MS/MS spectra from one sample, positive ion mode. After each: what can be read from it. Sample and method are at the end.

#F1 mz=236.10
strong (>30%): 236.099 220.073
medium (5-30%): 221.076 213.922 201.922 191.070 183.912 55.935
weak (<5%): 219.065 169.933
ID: C13H15O4+; most likely C13H14O4 as [M+H]+. No structure assigned. What was isolated is the M+1 isotope of that ion. Retention 3.3 min.

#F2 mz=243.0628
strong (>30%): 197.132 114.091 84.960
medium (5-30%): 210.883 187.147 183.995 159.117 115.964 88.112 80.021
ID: Fragments with one fitting formula: 114.091 C6H12NO+. No formula scored well. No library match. Retention 3.1 min.

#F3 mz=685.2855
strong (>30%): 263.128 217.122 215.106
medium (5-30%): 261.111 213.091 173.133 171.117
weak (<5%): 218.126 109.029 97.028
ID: Fragments with one fitting formula: 173.133 C13H17+, 171.117 C13H15+. No formula scored well. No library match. Retention 3.3 min.

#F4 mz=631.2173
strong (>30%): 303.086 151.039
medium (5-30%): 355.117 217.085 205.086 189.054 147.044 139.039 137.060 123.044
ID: Fragments with one fitting formula: 139.039 C7H7O3+, 123.044 C7H7O2+. No formula scored well. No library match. Retention 3.1 min.

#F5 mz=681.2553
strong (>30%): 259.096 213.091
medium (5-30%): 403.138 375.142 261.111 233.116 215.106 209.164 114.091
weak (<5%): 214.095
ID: Fragments with one fitting formula: 114.091 C6H12NO+. No formula scored well. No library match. Retention 3.0 min.

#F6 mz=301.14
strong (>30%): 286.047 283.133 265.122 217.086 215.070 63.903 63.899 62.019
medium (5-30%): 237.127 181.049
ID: No formula scored well. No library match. Retention 3.3 min.

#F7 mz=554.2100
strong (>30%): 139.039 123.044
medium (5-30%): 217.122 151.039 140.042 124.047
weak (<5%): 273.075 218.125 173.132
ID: Tentative composition C30H33O10+. What was isolated is the M+1 isotope of that ion. Retention 3.3 min.

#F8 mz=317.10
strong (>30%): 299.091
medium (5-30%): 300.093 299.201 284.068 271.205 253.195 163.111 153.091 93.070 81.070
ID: Fragments with one fitting formula: 93.070 C7H9+, 81.070 C6H9+. No formula scored well. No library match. Retention 3.1 min.

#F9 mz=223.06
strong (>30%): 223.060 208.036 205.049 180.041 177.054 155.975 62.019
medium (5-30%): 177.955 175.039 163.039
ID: No formula scored well. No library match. Retention 3.1 min.

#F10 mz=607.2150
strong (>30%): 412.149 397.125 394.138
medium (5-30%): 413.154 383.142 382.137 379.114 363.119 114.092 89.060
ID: Fragments with one fitting formula: 114.092 C6H12NO+, 89.060 C4H9O2+. No formula scored well. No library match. Retention 3.0 min.

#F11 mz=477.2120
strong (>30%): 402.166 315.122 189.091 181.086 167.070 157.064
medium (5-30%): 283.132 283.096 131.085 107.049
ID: Fragments with one fitting formula: 131.085 C10H11+, 107.049 C7H7O+. No formula scored well. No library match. Retention 3.4 min.

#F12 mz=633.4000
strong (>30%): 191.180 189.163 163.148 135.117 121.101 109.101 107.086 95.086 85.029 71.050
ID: Fragments with one fitting formula: 163.148 C12H19+, 135.117 C10H15+, 109.101 C8H13+, 107.086 C8H11+, 95.086 C7H11+, 85.029 C4H5O2+, 71.050 C4H7O+. No formula scored well. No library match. Retention 3.2 min.

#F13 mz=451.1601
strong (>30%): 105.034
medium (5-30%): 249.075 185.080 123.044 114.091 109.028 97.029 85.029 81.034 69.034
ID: Fragments with one fitting formula: 123.044 C7H7O2+, 109.028 C6H5O2+, 97.029 C5H5O2+, 85.029 C4H5O2+, 81.034 C5H5O+, 69.034 C4H5O+. No formula scored well. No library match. Retention 3.3 min.

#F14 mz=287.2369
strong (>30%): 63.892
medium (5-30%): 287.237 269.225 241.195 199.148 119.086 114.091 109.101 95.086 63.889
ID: Fragments with one fitting formula: 119.086 C9H11+, 109.101 C8H13+, 95.086 C7H11+. No formula scored well. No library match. Retention 3.2 min.

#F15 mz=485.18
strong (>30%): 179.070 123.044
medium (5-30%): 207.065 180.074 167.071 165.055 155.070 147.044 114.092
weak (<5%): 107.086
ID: Fragments with one fitting formula: 167.071 C9H11O3+, 155.070 C8H11O3+, 123.044 C7H7O2+, 114.092 C6H12NO+. No formula scored well. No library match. Retention 3.0 min.

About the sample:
Species: Euphorbiaceae
Mass spectrometer: Q-Exactive Plus
Preparation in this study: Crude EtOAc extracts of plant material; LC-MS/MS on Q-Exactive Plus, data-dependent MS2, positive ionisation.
Setting: New Caledonia
Material: plant crude extract
Extract: ethyl acetate
Method: Q-Exactive Plus, ddMS2, positive mode
Title: New Caledonian Euphorbiaceae part2
